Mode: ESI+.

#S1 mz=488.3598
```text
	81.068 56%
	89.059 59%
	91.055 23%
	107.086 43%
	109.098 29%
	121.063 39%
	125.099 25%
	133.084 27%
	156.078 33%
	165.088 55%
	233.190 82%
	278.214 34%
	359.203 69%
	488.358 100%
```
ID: Fragments with one fitting formula: 107.086 C8H11+, 91.055 C7H7+, 89.059 C4H9O2+. Possible markers: 91.055 (benzyl or tropylium), 89.059 (polyethylene glycol unit). Retention 3.1 min.

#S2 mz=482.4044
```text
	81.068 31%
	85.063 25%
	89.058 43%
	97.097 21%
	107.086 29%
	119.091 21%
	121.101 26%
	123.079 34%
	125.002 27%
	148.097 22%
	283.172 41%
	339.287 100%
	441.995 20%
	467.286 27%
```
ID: Fragments with one fitting formula: 121.101 C9H13+, 107.086 C8H11+, 89.058 C4H9O2+. Possible markers: 89.058 (polyethylene glycol unit). Retention 3.6 min.

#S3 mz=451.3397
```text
	81.069 38% = C6H9+
	93.069 22% = C7H9+
	95.085 73% = C7H11+
	107.084 30% = C8H11+
	109.103 21%
	117.068 21% = C9H9+
	119.085 30% = C9H11+
	121.099 24% = C9H13+
	131.086 29% = C10H11+
	147.081 24% = C10H11O+
	161.130 24%
	415.321 100% = C27H43O3+ (loss of 2 H2O)
	416.321 25%
	433.329 18% = C27H45O4+ (loss of H2O)
```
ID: Tentative composition C27H47O5+. Retention 3.6 min.

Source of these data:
Organisms in the study include: Mus musculus, Trypanosoma cruzi
Acquired on: maXis
Preparation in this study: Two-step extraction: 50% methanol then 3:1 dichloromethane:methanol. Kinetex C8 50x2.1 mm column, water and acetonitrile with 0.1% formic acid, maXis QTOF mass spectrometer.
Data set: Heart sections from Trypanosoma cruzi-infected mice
